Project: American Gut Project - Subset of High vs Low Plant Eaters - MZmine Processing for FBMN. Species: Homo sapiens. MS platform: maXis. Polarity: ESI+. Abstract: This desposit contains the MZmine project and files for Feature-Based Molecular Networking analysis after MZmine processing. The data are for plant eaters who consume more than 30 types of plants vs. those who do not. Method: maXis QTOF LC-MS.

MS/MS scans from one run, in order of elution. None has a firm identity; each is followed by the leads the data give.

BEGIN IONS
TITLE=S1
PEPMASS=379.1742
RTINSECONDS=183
105.0693 4 C8H9+
133.1019 4 C10H13+
135.1133 3
143.1074 4 C8H15O2+
177.1280 7 C12H17O+
181.1218 3 C11H17O2+
227.2019 3
272.1537 3
297.1665 5 C14H26NaO5+ loss of C4H2O2
319.1519 30 C16H24NaO5+ loss of C2H4O2
320.1521 4
321.1493 4
377.1499 4
379.1719 100 C18H28NaO7+ (precursor)
END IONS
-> Ion C18H28NaO7+, likely [M+Na]+ of C18H28O7; structure open. Class: Carboxylic acids and derivatives. A better scan would help confirm this. (p = 0.90)

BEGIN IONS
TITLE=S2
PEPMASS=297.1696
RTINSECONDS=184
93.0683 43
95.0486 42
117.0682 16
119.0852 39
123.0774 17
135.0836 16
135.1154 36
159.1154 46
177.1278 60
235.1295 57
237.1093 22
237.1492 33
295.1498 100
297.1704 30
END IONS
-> Ion formula probably C16H25O5+.

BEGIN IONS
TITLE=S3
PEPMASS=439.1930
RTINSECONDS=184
91.0534 4 C7H7+
95.0470 4 C4H8NaO+
117.0714 5
119.0869 7
159.1134 6
177.1280 13 C12H17O+
178.1305 4
259.1302 4 C14H20NaO3+
319.1470 5
379.1725 35 C18H28NaO7+ loss of C2H4O2
380.1856 5
437.1744 8
437.2420 7
439.1932 100 C20H32NaO9+ (precursor)
END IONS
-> Ion formula probably C20H32NaO9+. (p = 0.80)

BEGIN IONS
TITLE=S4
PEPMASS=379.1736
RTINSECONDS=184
97.0652 4 C6H9O+
119.0869 2
159.1162 4 C12H15+
177.1280 8 C12H17O+
181.1235 3
199.1120 3 C14H15O+
238.1500 2
241.1459 3
259.1321 3 C16H19O3+
297.1733 3
319.1514 32 C16H24NaO5+ loss of C2H4O2
320.1540 6
321.1668 4 C16H26NaO5+ loss of C2H2O2
379.1731 100 C18H28NaO7+ (precursor)
END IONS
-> Ion C18H28NaO7+, likely [M+Na]+ of C18H28O7; structure open. Class: Carboxylic acids and derivatives. A better scan would help confirm this. (p = 0.92)

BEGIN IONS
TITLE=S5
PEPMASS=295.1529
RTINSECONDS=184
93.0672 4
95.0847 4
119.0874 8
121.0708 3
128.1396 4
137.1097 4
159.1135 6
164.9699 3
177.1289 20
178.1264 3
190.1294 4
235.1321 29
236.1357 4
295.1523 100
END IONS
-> Ion formula probably C14H24NaO5+. A better scan would help confirm this.

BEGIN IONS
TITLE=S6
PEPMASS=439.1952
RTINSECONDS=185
91.0539 6 C7H7+
107.0844 4 C8H11+
119.0815 3
121.0669 3
177.1280 6 C12H17O+
178.1314 3
201.1635 3 C15H21+
259.1303 3 C14H20NaO3+
319.1556 11 C18H23O5+
377.1573 3
379.1767 27 C20H27O7+ loss of H5NaO2
381.1839 3
437.1749 7
439.1955 100 C20H32NaO9+ (precursor)
END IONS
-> Ion formula probably C20H32NaO9+. A better scan would help confirm this. (p = 0.79)

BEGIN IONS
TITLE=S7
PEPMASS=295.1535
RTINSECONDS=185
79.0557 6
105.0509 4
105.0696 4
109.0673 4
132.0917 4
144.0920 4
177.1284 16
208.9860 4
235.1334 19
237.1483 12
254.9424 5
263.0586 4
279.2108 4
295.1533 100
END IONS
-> Ion formula probably C16H23O5+.

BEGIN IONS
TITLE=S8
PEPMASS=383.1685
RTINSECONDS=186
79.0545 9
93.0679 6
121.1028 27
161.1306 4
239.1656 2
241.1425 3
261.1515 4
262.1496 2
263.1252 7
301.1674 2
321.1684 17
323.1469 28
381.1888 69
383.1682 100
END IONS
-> Ion C17H28NaO8+, likely [M+Na]+ of C17H28O8; structure open.

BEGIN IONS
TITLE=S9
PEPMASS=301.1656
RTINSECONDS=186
79.0536 39 C6H7+
91.0551 10
93.0695 50 C7H9+
94.0708 7
97.0659 8
105.0453 10
105.0687 10
119.0871 8
121.1014 100 C9H13+
122.1055 10
125.0955 8 C8H13O+
161.1276 15
239.1648 8 C14H23O3+ loss of CH2O3
240.1687 10
END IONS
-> The ion is C15H25O6+. A better scan would help confirm this. (p = 0.96)

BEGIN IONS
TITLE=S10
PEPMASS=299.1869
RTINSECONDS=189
79.0531 21
93.0717 20
95.0826 16
105.0702 21 C8H9+
107.0852 20 C8H11+
121.1017 100 C9H13+
123.0806 27 C8H11O+
133.1014 14 C10H13+
136.1093 13
161.1325 55 C12H17+
179.1445 13
239.1703 21
240.1631 14
256.1909 26
END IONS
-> The ion is C16H27O5+. A better scan would help confirm this. (p = 0.90).
Ranked candidates for C16H26O5 [M+H]+: Artemether, COC1OC2OC3(C)CCC4C(C)CCC(C1C)C24OO3 0.29 | COC1OC(OC(C)=O)C23OCCC2C(C)CCC3C1C 0.11 | COC1OC2OC3(C)OC24C(CC3O)C(C)CCC4C1C 0.11 | other 0.49

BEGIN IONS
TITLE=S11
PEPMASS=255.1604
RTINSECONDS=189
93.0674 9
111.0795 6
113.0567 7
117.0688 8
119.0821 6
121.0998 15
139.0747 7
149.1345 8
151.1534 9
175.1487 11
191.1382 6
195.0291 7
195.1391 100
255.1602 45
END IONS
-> The ion is C14H23O4+. A better scan would help confirm this.

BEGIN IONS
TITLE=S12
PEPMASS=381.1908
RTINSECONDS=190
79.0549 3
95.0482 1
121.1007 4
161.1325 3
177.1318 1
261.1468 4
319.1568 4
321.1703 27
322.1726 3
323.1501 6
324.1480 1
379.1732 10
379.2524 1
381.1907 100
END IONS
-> Losses from the precursor: C2H4O2 to 321.1703. Small ions: 161.1325 C12H17+, 121.1007 C9H13+, 79.0549 C6H7+. Formula: undetermined. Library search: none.

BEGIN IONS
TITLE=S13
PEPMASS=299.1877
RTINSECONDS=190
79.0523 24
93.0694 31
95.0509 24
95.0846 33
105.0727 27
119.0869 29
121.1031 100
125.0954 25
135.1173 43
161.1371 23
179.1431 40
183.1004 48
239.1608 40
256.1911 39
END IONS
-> Small ions: 135.1173 C10H15+, 95.0846 C7H11+, 93.0694 C7H9+. Formula: undetermined. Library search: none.

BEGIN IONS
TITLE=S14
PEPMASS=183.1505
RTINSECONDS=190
98.9767 7
113.9676 8
125.0958 7 C8H13O+ loss of C2H6N2
135.9682 8
156.1382 100 C9H18NO+ loss of HCN
159.9718 15
183.1488 20 C10H19N2O+ (precursor)
END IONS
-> Ion C10H19N2O+, likely [M+H]+ of C10H18N2O; structure open. (p = 0.88)

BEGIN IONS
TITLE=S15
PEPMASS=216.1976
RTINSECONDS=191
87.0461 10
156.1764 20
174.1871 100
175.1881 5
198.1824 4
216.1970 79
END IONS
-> Losses from the precursor: C2H2O to 174.1871, C2H4O2 to 156.1764. Formula: undetermined. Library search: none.

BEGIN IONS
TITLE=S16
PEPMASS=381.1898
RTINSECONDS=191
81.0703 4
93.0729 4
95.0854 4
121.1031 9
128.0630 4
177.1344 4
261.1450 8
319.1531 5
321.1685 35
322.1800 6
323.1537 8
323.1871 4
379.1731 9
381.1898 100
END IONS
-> The ion is C18H30NaO7+. A better scan would help confirm this.

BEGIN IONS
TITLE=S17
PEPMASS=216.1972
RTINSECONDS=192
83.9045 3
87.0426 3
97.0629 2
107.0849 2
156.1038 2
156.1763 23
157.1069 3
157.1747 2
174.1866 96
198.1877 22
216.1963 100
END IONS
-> The ion is C12H26NO2+. A better scan would help confirm this.

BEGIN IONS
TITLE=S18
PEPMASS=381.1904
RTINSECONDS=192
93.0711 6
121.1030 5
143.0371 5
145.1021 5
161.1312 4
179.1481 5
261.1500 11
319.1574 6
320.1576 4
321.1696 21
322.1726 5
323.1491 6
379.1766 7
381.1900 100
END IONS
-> Ion formula probably C20H29O7+.

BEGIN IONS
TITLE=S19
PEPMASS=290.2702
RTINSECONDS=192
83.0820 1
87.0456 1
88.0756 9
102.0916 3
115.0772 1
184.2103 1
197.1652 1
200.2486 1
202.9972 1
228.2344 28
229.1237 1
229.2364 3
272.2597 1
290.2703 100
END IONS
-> Ion formula probably C16H36NO3+. A better scan would help confirm this.

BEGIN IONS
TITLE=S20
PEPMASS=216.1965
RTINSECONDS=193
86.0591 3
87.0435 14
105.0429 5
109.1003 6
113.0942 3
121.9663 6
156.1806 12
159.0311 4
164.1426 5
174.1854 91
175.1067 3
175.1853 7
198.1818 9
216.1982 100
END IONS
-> Losses from the precursor: C2H2O to 174.1854. Small ions: 174.1854 C10H24NO+, 87.0435 C4H7O2+. Candidate ion formulas, none certain: C12H26NO2+ (score 0.38, explains 50%). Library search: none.

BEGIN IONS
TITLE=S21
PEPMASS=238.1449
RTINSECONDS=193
89.0604 3
95.0892 5
119.0869 14
129.0035 2
136.1127 8 C9H14N+
138.0996 2
148.0757 14 C9H10NO+ loss of C4H10O2
149.0776 5
150.1288 9
162.0887 4
178.1230 78 C11H16NO+ loss of C2H4O2
179.1221 4
236.0952 2
238.1438 100 C13H20NO3+ (precursor)
END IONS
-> Ion C13H20NO3+, likely [M+H]+ of C13H19NO3; structure open. A better scan would help confirm this. (p = 0.80)

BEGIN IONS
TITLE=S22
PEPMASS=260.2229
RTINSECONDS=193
86.0598 6 C4H8NO+
88.0764 10 C4H10NO+
107.0519 4
127.1098 4
134.9993 4
141.0925 3
155.1007 4
161.1352 3
198.1859 100 C12H24NO+ loss of C2H6O2
199.1665 5
199.1853 4
200.1974 5
218.2136 20
260.2224 22 C14H30NO3+ (precursor)
END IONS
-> Ion formula probably C14H30NO3+. (p = 0.58).
Ranked candidates for C14H29NO3 [M+H]+: N-[2-(2-hydroxyethoxy)ethyl]decanamide, CCCCCCCCCC(=O)NCCOCCO 0.22 | N,N-bis(2-hydroxyethyl)decanamide, CCCCCCCCCC(=O)N(CCO)CCO 0.06 | other 0.72

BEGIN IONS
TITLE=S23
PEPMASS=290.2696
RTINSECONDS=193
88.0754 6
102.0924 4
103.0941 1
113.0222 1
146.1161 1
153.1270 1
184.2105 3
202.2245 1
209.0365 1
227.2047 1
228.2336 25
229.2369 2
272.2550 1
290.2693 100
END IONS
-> Ion formula probably C16H36NO3+. A better scan would help confirm this.

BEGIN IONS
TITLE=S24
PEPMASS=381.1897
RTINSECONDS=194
81.0714 5
107.0831 5
119.0860 6 C9H11+
121.1027 4
161.1342 10
179.1470 6
203.1428 6 C14H19O+
263.1620 5 C14H24NaO3+
263.2429 6
319.1513 4 C16H24NaO5+ loss of C2H6O2
321.1681 51 C16H26NaO5+ loss of C2H4O2
322.1660 6
361.2142 5
381.1876 100 C18H30NaO7+ (precursor)
END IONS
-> Ion formula probably C18H30NaO7+. A better scan would help confirm this. (p = 0.84)

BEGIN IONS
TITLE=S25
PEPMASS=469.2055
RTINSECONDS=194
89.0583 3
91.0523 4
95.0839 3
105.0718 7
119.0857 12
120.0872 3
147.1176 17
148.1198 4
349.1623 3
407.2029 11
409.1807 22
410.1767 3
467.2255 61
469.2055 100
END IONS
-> Ion formula probably C21H34NaO10+. This ion alone may not settle the call.

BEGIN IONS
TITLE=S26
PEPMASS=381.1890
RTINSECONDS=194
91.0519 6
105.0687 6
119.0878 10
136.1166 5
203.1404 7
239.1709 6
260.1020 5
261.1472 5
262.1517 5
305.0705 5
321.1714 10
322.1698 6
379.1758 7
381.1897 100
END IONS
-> Ion formula probably C18H30NaO7+. A better scan would help confirm this.

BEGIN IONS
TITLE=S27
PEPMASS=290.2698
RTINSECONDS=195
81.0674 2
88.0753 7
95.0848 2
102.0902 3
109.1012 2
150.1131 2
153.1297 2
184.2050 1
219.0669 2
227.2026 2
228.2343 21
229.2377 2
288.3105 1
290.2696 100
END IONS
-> Ion formula probably C16H36NO3+. A better scan would help confirm this.

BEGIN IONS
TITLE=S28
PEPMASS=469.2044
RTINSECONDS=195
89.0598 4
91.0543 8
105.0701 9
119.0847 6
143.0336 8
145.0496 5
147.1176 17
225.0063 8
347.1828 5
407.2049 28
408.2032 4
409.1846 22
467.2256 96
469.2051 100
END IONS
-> Ion formula probably C21H34NaO10+. This ion alone may not settle the call.

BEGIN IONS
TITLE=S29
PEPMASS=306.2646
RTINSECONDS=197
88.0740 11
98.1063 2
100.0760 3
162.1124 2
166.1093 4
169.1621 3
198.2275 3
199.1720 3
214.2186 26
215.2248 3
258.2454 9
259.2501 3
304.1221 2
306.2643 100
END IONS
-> Ion formula probably C16H36NO4+. A better scan would help confirm this.
